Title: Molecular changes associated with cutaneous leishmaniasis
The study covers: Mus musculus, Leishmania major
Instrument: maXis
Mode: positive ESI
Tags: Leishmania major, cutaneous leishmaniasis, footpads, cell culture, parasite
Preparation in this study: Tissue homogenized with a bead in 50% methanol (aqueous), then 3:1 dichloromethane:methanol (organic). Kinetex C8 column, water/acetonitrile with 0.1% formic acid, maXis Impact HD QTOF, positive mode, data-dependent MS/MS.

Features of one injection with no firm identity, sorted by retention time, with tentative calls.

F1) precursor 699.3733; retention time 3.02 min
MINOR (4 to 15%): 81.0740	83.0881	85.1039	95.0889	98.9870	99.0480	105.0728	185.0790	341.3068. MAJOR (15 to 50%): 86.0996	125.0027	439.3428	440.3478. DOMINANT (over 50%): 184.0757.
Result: Candidate ion formulas, none certain: C41H49F2N4O4+ 0.44; C38H50F3N4O5+ 0.41.

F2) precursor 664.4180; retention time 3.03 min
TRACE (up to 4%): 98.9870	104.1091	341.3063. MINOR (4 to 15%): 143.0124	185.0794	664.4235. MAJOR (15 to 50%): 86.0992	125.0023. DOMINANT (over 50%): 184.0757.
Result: Ion formula probably C33H63NO10P+.

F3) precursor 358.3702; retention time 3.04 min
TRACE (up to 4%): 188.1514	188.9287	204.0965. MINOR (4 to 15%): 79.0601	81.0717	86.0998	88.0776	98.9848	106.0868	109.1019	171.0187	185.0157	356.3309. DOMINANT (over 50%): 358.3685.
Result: Unknown.

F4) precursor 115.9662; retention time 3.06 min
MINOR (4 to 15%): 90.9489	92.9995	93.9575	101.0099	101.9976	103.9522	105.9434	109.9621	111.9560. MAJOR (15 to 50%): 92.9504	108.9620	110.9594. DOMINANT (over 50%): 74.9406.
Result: Likely inorganic or metal-containing ion.

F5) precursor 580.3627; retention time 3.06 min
MINOR (4 to 15%): 85.1049	95.0879	98.9867	101.0261	310.3148	341.3043 [C21H41O3+]	440.3410 [C25H46NO5+ (loss of C3H9O4P)]	441.3236 [C25H45O6+ (loss of C3H10NO3P)]. MAJOR (15 to 50%): 81.0723	86.0990	125.0019	439.3448 [C26H47O5+ (loss of C2H8NO4P)]	580.3602 [precursor]. DOMINANT (over 50%): 184.0756.
Result: Ion formula probably C28H55NO9P+. Class: Glycerophospholipids.

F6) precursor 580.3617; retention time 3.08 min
MINOR (4 to 15%): 85.1049	99.0458 [C5H7O2+]	173.0833	185.0770	310.3117 [C20H40NO+]	341.3016 [C21H41O3+]	441.3240 [C25H45O6+ (loss of C3H10NO3P)]. MAJOR (15 to 50%): 86.0992	95.0882	125.0011 [C2H6O4P+]	439.3434 [C26H47O5+ (loss of C2H8NO4P)]	440.3470	580.3619 [precursor]. DOMINANT (over 50%): 184.0757.
Result: Ion formula probably C28H55NO9P+. Class: Glycerophospholipids.

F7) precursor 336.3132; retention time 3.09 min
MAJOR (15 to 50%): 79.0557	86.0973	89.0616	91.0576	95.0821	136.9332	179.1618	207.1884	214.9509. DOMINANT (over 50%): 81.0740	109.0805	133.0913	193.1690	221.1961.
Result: No confident match or formula.

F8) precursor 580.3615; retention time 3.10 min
MINOR (4 to 15%): 85.0317	95.0885	99.0476	124.0789	185.0813	310.3065. MAJOR (15 to 50%): 98.9858 [H4O4P+]	125.0017 [C2H6O4P+]	341.3067 [C21H41O3+]	440.3517 [C22H51NO5P+ (loss of C6H4O4)]	580.3627 [precursor]. DOMINANT (over 50%): 86.0991	184.0759 [C12H10NO+]	439.3425 [C26H47O5+ (loss of C2H8NO4P)].
Result: Ion formula probably C28H55NO9P+.

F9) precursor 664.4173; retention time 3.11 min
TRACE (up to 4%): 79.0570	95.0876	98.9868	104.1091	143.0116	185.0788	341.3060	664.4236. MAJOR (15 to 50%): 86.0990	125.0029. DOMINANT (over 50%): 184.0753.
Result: Ion formula probably C33H63NO10P+.

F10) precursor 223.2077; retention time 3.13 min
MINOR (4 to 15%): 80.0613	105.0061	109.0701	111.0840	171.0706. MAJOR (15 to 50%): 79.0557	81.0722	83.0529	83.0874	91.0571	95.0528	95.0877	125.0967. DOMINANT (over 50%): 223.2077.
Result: No confident match or formula.

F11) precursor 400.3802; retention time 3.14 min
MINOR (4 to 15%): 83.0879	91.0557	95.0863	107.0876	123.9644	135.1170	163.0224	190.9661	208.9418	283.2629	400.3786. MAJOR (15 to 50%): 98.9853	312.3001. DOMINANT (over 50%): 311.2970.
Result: Candidate ion formulas, none certain: C24H50NO3+ 0.51. The first would be C24H49NO3 as [M+H]+. Assuming C24H50NO3+: main product ions: 311.2970 C20H39O2+, 283.2629 C18H35O2+, 135.1170 C10H15+, 107.0876 C8H11+, 95.0863 C7H11+, 91.0557 C7H7+.

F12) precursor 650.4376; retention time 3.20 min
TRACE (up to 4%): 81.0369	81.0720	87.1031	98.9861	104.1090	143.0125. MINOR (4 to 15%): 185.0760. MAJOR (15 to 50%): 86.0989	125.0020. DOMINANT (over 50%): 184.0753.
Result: Tentatively the lipid PC 25:1;O (C33H65NO9P, [M]+).

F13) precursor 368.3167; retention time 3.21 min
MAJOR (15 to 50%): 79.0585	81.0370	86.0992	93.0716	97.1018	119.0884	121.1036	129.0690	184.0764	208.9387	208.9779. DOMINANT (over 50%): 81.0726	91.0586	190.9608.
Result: Not annotated.

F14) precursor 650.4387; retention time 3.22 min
TRACE (up to 4%): 98.9862	104.1084	143.0126	650.4370 [precursor]. MINOR (4 to 15%): 81.0733	185.0792. MAJOR (15 to 50%): 86.0988	125.0022. DOMINANT (over 50%): 184.0759 [C12H10NO+].
Result: Tentatively the lipid PC 25:1;O (C33H65NO9P, [M]+).

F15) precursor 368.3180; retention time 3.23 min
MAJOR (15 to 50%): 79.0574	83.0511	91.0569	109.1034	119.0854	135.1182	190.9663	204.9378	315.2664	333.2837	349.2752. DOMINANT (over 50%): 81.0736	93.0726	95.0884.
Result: Precursor loses H2O + NH3 to 333.2837.

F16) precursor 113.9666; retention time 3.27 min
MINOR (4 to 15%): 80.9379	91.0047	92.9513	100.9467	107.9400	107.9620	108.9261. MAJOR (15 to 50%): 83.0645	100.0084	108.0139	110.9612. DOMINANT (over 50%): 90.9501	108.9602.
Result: Likely inorganic or metal-containing ion.

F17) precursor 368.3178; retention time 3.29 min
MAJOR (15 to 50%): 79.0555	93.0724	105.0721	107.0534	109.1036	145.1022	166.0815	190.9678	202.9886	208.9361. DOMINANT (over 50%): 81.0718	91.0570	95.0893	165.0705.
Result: No annotation.

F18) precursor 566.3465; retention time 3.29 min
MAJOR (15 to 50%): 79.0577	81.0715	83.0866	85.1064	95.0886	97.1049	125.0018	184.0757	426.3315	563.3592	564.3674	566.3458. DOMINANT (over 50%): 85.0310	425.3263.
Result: Ion formula C27H53NO9P+; adduct and structure open.

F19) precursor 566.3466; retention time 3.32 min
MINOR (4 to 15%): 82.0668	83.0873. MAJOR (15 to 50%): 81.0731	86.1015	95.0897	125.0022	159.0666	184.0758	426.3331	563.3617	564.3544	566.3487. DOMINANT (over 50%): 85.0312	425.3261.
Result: Ion formula C27H53NO9P+; adduct and structure open. This scan alone may not settle the call.

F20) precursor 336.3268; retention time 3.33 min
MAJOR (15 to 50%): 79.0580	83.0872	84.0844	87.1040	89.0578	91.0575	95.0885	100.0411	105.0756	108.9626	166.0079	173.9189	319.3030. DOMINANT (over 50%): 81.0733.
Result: Ion formula probably C22H42NO+. Some main peaks are unassigned, so the spectrum may be mixed.

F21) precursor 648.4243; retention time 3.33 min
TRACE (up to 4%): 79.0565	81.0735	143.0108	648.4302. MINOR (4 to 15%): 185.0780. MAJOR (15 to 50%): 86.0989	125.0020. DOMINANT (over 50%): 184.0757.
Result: Ion formula probably C33H63NO9P+.

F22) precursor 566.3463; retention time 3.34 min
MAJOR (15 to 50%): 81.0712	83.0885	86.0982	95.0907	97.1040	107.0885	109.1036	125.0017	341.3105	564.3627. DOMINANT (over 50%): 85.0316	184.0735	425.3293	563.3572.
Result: Ion formula C27H53NO9P+; adduct and structure open. This scan alone may not settle the call.

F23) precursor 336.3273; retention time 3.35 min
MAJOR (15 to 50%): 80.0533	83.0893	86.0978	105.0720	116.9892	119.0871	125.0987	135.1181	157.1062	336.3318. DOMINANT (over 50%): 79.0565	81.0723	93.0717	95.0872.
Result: No confident match or formula.

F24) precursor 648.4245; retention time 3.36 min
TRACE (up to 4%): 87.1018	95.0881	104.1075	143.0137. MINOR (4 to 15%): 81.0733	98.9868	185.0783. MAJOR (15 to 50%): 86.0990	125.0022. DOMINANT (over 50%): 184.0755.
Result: Ion formula probably C33H63NO9P+.

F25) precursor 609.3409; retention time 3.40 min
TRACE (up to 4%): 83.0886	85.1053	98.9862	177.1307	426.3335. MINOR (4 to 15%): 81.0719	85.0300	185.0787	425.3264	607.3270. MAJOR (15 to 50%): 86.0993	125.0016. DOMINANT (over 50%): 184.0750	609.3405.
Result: No annotation.

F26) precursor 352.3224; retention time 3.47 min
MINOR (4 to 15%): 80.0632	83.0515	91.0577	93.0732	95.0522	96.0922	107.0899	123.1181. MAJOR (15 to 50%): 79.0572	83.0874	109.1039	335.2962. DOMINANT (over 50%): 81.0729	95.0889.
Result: Ion formula probably C22H42NO2+. Some main peaks are unassigned, so the spectrum may be mixed.

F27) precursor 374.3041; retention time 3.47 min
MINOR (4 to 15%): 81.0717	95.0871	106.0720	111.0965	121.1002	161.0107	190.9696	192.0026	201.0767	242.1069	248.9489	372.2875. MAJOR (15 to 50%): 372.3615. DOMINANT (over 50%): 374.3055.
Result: Ion formula probably C22H41NNaO2+. This ion alone may not settle the call.

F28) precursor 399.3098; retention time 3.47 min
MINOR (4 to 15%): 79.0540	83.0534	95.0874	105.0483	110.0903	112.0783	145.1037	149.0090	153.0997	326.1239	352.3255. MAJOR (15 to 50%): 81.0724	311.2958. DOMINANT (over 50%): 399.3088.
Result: Unknown.

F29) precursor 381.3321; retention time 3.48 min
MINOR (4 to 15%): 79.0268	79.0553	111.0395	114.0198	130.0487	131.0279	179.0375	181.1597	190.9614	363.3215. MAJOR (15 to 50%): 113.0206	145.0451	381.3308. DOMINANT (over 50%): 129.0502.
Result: No confident match or formula.
